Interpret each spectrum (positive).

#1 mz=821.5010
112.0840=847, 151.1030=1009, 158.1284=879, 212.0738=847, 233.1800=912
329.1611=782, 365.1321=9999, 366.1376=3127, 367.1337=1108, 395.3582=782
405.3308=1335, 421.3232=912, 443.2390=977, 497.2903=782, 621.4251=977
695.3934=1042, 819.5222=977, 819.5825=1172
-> Ion formula probably C43H74NaO13+. Another ion of the same compound would help confirm this. tR 541 s.

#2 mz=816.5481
99.0453=1748 <C5H7O2+>, 101.0600=1529 <C5H9O2+>, 111.0418=3225 <C6H7O2+>, 201.1098=2021 <C10H17O4+>, 255.1929=2021 <C15H27O3+>
353.2233=1529 <C27H29+>, 365.1325=9999, 401.2119=2895, 432.3396=1421, 529.2673=2186
652.5856=1968, 655.4168=1803 <C32H63O13+>, 695.3949=2732, 799.5524=1366, 800.5516=1694
813.5786=1421, 813.6399=1366, 814.6675=1476
-> Ion formula probably C43H78NO13+. A better scan would help confirm this. Confidence 0.75. tR 545 s.

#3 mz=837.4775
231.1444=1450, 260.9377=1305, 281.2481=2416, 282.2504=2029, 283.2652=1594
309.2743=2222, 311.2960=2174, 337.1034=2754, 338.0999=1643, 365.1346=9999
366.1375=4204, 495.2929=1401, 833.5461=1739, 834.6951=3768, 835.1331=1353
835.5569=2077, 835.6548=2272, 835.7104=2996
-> Ion formula probably C43H74KO13+. Another ion of the same compound would help confirm this. tR 550 s.

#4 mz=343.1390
105.0317=4167 <C7H5O+>, 107.9621=722, 117.0679=639 <C9H9+>, 155.1007=583, 163.0739=9999 <C10H11O2+>
164.0782=1000, 166.0865=528, 202.0277=528, 209.1556=528, 249.1497=583
249.1842=555, 261.1080=528 <C15H17O4+>, 268.1652=528, 298.2088=583, 301.1377=639
341.1100=695, 341.1638=555, 341.2644=1055
-> Ion formula probably C16H23O8+. A better scan would help confirm this. Confidence 0.73. tR 581 s.

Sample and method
Organism or sample type: Homo sapiens
Mass spectrometer: maXis
Material: skin swab
Dataset: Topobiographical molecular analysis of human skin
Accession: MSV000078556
